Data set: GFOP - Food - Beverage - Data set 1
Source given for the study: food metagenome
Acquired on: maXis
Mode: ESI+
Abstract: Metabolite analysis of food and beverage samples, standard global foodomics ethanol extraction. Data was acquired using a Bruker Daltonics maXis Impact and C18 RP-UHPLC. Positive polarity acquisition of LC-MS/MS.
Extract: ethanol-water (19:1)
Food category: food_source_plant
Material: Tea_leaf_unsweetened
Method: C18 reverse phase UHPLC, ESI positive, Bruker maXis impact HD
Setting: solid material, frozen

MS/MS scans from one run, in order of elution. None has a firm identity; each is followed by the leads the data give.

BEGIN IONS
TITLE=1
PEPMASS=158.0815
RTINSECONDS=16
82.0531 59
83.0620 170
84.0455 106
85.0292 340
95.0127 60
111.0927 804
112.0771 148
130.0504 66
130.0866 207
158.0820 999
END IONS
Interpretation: Best ion formula, uncertain: C7H12NO3+. Possibly formed in the source.

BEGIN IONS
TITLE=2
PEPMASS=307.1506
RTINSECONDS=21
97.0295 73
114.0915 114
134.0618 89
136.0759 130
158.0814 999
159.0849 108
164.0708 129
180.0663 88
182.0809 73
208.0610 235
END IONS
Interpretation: Best ion formula, uncertain: C12H23N2O7+. Estimated probability 0.88.
Peaks: 97.0295: C5H5O2+; 114.0915: C6H12NO+; 136.0759: C8H10NO+; 158.0814: C7H12NO3+; 164.0708: C9H10NO2+; 180.0663: C9H10NO3+; 182.0809: C9H12NO3+; 208.0610: C10H10NO4+

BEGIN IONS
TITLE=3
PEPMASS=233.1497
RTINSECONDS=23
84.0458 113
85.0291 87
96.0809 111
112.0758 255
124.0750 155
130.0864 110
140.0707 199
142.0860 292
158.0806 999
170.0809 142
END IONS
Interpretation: Neutral losses: C3H9NO2 to 142.0860. By mass alone: 130.0864 C6H12NO2+, 112.0758 C6H10NO+, 96.0809 C6H10N+, 85.0291 C4H5O2+.

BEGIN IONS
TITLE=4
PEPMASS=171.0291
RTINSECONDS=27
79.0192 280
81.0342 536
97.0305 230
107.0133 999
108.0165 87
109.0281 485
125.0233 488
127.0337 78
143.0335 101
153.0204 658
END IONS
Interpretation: [M+H]+ of C7H6O5; best candidate, uncertain: Gallic acid, O=C(O)c1cc(O)c(O)c(O)c1. Class: Benzene and substituted derivatives. Estimated probability 0.63.
Peaks: 81.0342: C5H5O+; 109.0281: C6H5O2+; 125.0233: C6H5O3+; 143.0335: C6H7O4+
Ranked candidates for C7H6O5 [M+H]+: Gallic acid, O=C(O)c1cc(O)c(O)c(O)c1 0.63; 7-oxabicyclo[4.2.0]octa-1(6),2,4-triene-4,5,8,8-tetrol, Oc1ccc2c(c1O)OC2(O)O 0.06; not listed 0.31

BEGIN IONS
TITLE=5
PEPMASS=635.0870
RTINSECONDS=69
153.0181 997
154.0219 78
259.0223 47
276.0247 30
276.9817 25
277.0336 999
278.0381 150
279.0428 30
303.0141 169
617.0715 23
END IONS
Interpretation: Ion formula C27H23O18+; adduct and structure open. Estimated probability 1.00.
Peaks: 153.0181: C7H5O4+

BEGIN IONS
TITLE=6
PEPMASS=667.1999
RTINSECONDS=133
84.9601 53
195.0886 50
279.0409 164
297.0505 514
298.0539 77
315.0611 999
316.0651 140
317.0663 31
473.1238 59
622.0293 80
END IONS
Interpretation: Tentative formulas, best first: C29H35N2O16+ 0.16.

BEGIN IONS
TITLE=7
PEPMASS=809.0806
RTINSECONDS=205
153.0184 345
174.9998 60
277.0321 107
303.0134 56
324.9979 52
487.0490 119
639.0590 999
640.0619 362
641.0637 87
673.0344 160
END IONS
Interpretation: Tentatively Pedunculagin II (Digalloyl-HHDP-hex), O=C(OC1OC2COC(=O)c3cc(O)c(O)c(O)c3-c3c(cc(O)c(O)c3O)C(=O)OC2C(OC(=O)c2cc(O)c(O)c(O)c2)C1O)c1cc(O)c(O)c(O)c1 or a related isomer (C34H26O22, [M+Na]+). Estimated probability 0.52.
Peaks: 153.0184: C7H5O4+; 174.9998: C7H4NaO4+; 277.0321: C11H10NaO7+; 487.0490: C20H16NaO13+; 639.0590: C27H20NaO17+; 673.0344: C28H17O20+

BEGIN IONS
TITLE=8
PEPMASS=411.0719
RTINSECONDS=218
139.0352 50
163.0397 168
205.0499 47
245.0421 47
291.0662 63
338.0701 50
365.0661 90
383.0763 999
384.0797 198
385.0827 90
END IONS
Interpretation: Tentative formulas, best first: C19H17ClN2NaO5+ 0.09.

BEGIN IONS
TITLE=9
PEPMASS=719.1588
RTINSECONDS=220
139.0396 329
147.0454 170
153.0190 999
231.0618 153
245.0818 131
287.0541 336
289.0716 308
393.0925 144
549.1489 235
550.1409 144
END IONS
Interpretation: By mass alone: 139.0396 C7H7O3+.

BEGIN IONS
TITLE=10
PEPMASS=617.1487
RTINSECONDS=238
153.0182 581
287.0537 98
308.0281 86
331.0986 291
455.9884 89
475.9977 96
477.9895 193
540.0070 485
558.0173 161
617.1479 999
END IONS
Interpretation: Tentatively kaempferol-3-O-rutinoside, CC1OC(OCC2OC(Oc3c(-c4ccc(O)cc4)oc4cc(O)cc(O)c4c3=O)C(O)C(O)C2O)C(O)C(O)C1O or a related isomer (C27H30O15, [M+Na]+).

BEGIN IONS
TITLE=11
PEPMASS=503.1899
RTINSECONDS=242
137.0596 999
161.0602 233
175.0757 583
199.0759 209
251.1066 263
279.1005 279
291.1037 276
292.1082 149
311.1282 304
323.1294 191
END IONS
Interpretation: Tentatively COc1cc(C2Oc3c(OC)cc(C=CCOC4OC(CO)C(O)C(O)C4O)cc3C2CO)ccc1O or a related isomer (C26H32O11, [M+H-H2O]+). Estimated probability 0.52.
Peaks: 137.0596: C8H9O2+; 161.0602: C10H9O2+; 175.0757: C11H11O2+; 199.0759: C13H11O2+; 251.1066: C17H15O2+; 311.1282: C19H19O4+; 323.1294: C20H19O4+
Ranked candidates for C26H32O11 [M+H-H2O]+: Dehydrodiconiferyl alcohol 4-O-beta-D-glucopyranoside, COc1cc(C2Oc3c(OC)cc(C=CCO)cc3C2CO)ccc1OC1OC(CO)C(O)C(O)C1O 0.30; COc1cc(C2Oc3c(OC)cc(C=CCOC4OC(CO)C(O)C(O)C4O)cc3C2CO)ccc1O 0.04; not listed 0.66

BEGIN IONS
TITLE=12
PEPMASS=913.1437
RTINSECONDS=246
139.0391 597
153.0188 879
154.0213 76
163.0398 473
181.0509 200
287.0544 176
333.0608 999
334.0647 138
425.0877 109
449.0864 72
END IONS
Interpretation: Best ion formula, uncertain: C44H33O22+. Estimated probability 0.77.
Peaks: 139.0391: C7H7O3+; 153.0188: C7H5O4+; 163.0398: C9H7O3+; 181.0509: C9H9O4+; 287.0544: C15H11O6+; 333.0608: C16H13O8+; 425.0877: C22H17O9+; 449.0864: C24H17O9+
Ranked candidates for C44H32O22 [M+H]+: O=C1C(O)=CC2(C3Oc4cc(O)cc(O)c4CC3OC(=O)c3cc(O)c(O)c(O)c3)C(=C1O)C(=O)C1(O)C(=O)C=C(C3Oc4cc(O)cc(O)c4CC3OC(=O)c3cc(O)c(O)c(O)c3)C12 0.21; O=C1OC2Cc3c(O)cc(O)c(c3OC2c2cc(O)c(O)c(O)c2)C2c3c(O)cc(O)cc3OC(c3cc(O)c(O)c(O)c3Oc3cc1cc(O)c3O)C2OC(=O)c1cc(O)c(O)c(O)c1 0.09; O=C(OC1Cc2c(O)cc3c(c2OC1c1cc(O)c(O)c(O)c1)C1c2c(O)cc(O)cc2OC(c2cc(O)c(O)c(O)c2)(O3)C1OC(=O)c1cc(O)c(O)c(O)c1)c1cc(O)c(O)c(O)c1 0.08; O=C(OC1Cc2c(O)cc(O)cc2OC1C1=CC(=O)C2(O)C(=O)c3c(C4Oc5cc(O)cc(O)c5CC4OC(=O)c4cc(O)c(O)c(O)c4)cc(O)c(O)c3OC12)c1cc(O)c(O)c(O)c1 0.06; not listed 0.56

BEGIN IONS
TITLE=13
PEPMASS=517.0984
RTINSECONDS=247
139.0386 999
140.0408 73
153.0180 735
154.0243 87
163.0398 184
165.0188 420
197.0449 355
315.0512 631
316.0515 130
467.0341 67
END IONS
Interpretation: [M+H]+ of C24H20O13; best candidate, uncertain: COC(=O)c1c(O)cc2c(c1O)CC(OC(=O)c1cc(O)c(O)c(O)c1)C(c1cc(O)c(O)c(O)c1)O2. Estimated probability 0.57.
Peaks: 139.0386: C7H7O3+; 153.0180: C7H5O4+; 163.0398: C9H7O3+; 165.0188: C8H5O4+; 197.0449: C9H9O5+; 315.0512: C16H11O7+
Ranked candidates for C24H20O13 [M+H]+: COC(=O)c1c(O)cc2c(c1O)CC(OC(=O)c1cc(O)c(O)c(O)c1)C(c1cc(O)c(O)c(O)c1)O2 0.57; not listed 0.43

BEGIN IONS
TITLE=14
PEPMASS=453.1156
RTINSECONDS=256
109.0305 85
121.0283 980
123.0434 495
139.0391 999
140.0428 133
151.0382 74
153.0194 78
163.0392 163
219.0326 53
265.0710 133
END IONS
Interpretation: Likely formula C24H20O9 ([M+H]+, ion C24H21O9+). Estimated probability 0.81.
Peaks: 121.0283: C7H5O2+; 123.0434: C7H7O2+; 139.0391: C7H7O3+; 153.0194: C7H5O4+; 163.0392: C9H7O3+; 265.0710: C13H13O6+
Ranked candidates for C24H20O9 [M+H]+: O=C(C=Cc1ccc(O)c(O)c1)OC1Cc2c(O)cc(O)cc2OC1c1ccc(O)c(O)c1 0.51; Cinchonain-Ib, O=C1CC(c2ccc(O)c(O)c2)c2c(cc(O)c3c2OC(c2ccc(O)c(O)c2)C(O)C3)O1 0.03; not listed 0.46

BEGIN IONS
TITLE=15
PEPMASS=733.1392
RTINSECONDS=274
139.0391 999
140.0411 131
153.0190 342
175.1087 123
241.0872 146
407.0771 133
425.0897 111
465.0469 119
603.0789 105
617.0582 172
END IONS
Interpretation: Best ion formula, uncertain: C36H29O17+. Estimated probability 0.70.
Peaks: 139.0391: C7H7O3+; 153.0190: C7H5O4+; 241.0872: C15H13O3+; 407.0771: C22H15O8+; 465.0469: C23H13O11+; 603.0789: C30H19O14+; 617.0582: C30H17O15+
Ranked candidates for C36H28O17 [M+H]+: O=C(OC1Cc2c(O)cc(O)cc2OC1c1cc(O)c(O)c2c1C1C(C3Oc4cc(O)cc(O)c4CC3O)=CC(=O)C1(O)O2)c1cc(O)c(O)c(O)c1 0.31; O=C(OC1Cc2c(O)cc(O)cc2OC1c1cc(O)c(O)c2c1C1C(=O)C(O)=CC1(C1Oc3cc(O)cc(O)c3CC1O)O2)c1cc(O)c(O)c(O)c1 0.09; O=C(OC1Cc2c(O)cc(O)cc2OC1C12C=C(O)C(=O)C1c1c(C3Oc4cc(O)cc(O)c4CC3O)cc(O)c(O)c1O2)c1cc(O)c(O)c(O)c1 0.09; O=C(OC1Cc2c(O)cc(O)cc2OC1c1cc2c(c(O)c1O)OC1(O)C(=O)C=C(C3Oc4cc(O)cc(O)c4CC3O)C21)c1cc(O)c(O)c(O)c1 0.09; Oc1cc(O)c(C2c3c(O)cc4c(c3OC(c3cc(O)c(O)c(O)c3)C2O)C2c3c(O)cc(O)cc3OC(c3cc(O)c(O)c(O)c3)(O4)C2O)c(O)c1 0.05; not listed 0.37

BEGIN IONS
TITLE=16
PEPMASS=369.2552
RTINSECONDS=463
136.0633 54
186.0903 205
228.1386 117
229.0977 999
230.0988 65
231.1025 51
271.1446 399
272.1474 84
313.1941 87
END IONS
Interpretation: Likely 1-tert-butyl-3-[4-phenoxy-2,6-di(propan-2-yl)phenyl]urea, CC(C)c1cc(Oc2ccccc2)cc(C(C)C)c1NC(=O)NC(C)(C)C (C23H32N2O2, [M+H]+). Class: Benzene and substituted derivatives. Estimated probability 0.75.
Peaks: 228.1386: C15H18NO+; 229.0977: C13H13N2O2+; 271.1446: C16H19N2O2+
Ranked candidates for C23H32N2O2 [M+H]+: 1-tert-butyl-3-[4-phenoxy-2,6-di(propan-2-yl)phenyl]urea, CC(C)c1cc(Oc2ccccc2)cc(C(C)C)c1NC(=O)NC(C)(C)C 0.75; not listed 0.25

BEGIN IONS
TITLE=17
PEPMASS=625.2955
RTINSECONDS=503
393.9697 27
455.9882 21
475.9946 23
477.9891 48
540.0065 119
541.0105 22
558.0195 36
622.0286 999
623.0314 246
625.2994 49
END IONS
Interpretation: Best ion formula, uncertain: C29H42N6NaO8+. The call may need more than this one scan. Much of the strong signal is not assigned to this ion.
